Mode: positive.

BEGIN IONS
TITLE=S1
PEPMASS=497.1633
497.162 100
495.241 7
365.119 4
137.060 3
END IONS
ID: Best ion formula, uncertain: C21H30NaO12+. Retention 230 s.

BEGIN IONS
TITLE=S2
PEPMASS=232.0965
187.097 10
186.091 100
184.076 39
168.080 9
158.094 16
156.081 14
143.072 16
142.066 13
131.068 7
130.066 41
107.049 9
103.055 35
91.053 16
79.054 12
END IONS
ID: Neutral losses: CH2O2 to 186.091, C5H7NO3 to 103.055. Low-mass fragments fit 156.081 C11H10N+, 130.066 C9H8N+, 107.049 C7H7O+. Formula: undetermined. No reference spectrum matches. Retention 275 s.

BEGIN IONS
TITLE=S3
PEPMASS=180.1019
135.099 20
134.941 6
134.096 100 C9H12N+ (loss of CH2O2)
121.076 5
120.076 9
119.074 61 C8H9N+•
118.943 5
118.063 20
113.964 10
107.052 4
105.070 8 C8H9+ (loss of C2H5NO2)
103.054 9 C8H7+ (loss of C2H7NO2)
93.069 5 C7H9+ (loss of C3H5NO2)
91.053 7 C7H7+ (loss of C3H7NO2)
END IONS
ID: C10H14NO2+; most likely C10H13NO2 as [M+H]+. No structure assigned. A better scan would help confirm this. (p = 0.89). Retention 43 s.

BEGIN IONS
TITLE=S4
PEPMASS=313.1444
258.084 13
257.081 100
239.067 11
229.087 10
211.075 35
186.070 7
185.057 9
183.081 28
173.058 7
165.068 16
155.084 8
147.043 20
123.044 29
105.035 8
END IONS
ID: Neutral losses: C4H8 to 257.081. Low-mass fragments fit 123.044 C7H7O2+. Formula: undetermined. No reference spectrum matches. Retention 351 s.

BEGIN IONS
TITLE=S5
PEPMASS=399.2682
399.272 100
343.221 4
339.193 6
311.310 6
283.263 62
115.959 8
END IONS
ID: Formula candidates: C21H39N2O3S+, score 0.16. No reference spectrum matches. Retention 447 s.

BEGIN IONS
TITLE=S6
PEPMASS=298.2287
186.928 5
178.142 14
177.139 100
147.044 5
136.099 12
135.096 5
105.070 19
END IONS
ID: Low-mass fragments fit 105.070 C8H9+. Formula candidates: C19H28N3+, score 0.31. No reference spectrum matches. Retention 271 s.

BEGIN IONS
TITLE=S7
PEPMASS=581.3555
581.357 100 precursor
579.341 5
435.295 7
434.287 28 C23H41NNaO5+
417.274 3 C24H37N2O4+
416.278 9 C23H39NNaO4+
318.110 3
317.112 9 C14H18N2NaO5+
300.080 2
210.093 4
188.068 8 C9H11NNaO2+
170.042 3 C5H9NNaO4+
158.963 4
152.032 5 C5H7NNaO3+
END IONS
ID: C32H50N2NaO6+; most likely C32H50N2O6 as [M+Na]+. No structure assigned. This ion alone may not settle the call. (p = 0.88). Retention 492 s.

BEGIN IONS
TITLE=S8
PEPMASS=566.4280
521.403 4
453.345 11 C24H45N4O4+
426.350 5
425.352 12 C28H45N2O+
408.324 4
341.265 15
340.260 35 C18H34N3O3+
296.243 4
295.239 7 C17H31N2O2+
267.243 4 C16H31N2O+
228.180 9
227.175 100 C12H23N2O2+
199.181 42 C11H23N2O+
86.098 10
END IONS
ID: Tentatively Viscumamide, CCC(C)C1NC(=O)C(CC(C)C)NC(=O)C(C(C)CC)NC(=O)C(CC(C)C)NC(=O)C(CC(C)C)NC1=O or a related isomer (C30H55N5O5, [M+H]+). (p = 0.52). Retention 439 s.
Ranked candidates for C30H55N5O5 [M+H]+: CC(C)CC1NC(=O)C(CC(C)C)NC(=O)C(CC(C)C)NC(=O)C(CC(C)C)NC(=O)C(CC(C)C)NC1=O, p=0.19; Viscumamide, CCC(C)C1NC(=O)C(CC(C)C)NC(=O)C(C(C)CC)NC(=O)C(CC(C)C)NC(=O)C(CC(C)C)NC1=O, p=0.13; Clavatustide C, CCC(C)C1NC(=O)C(CC(C)C)NC(=O)C(CC(C)C)NC(=O)C(CC(C)C)NC(=O)C(C(C)CC)NC1=O, p=0.07; Cyclo-(L-Ile-Leu-Leu-Leu-Leu), CCC(C)C1NC(=O)C(CC(C)C)NC(=O)C(CC(C)C)NC(=O)C(CC(C)C)NC(=O)C(CC(C)C)NC1=O, p=0.07; other, p=0.54

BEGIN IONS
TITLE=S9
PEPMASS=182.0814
168.064 4
150.054 7
140.960 5
140.071 100 C7H10NO2+ (loss of C2H2O)
138.055 7 C7H8NO2+ (loss of C2H4O)
122.060 67 C7H8NO+ (loss of C2H4O2)
121.043 4
120.047 4
104.050 4
97.970 7
95.049 6 C6H7O+ (loss of C3H5NO2)
94.064 15 C6H8N+ (loss of C3H4O3)
68.013 4 C3H2NO+
67.053 4
END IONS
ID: C9H12NO3+; most likely C9H11NO3 as [M+H]+. No structure assigned. A better scan would help confirm this. (p = 0.81). Retention 250 s.

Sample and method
Source given for the study: food metagenome
MS platform: maXis
Preparation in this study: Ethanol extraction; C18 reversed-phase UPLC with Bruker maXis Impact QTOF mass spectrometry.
Sample metadata: material: food; extract: ethanol; method: C18 RP-UPLC, Bruker maXis Impact QTOF
Dataset: ONR - Human Diet - QTOF
Keywords: food
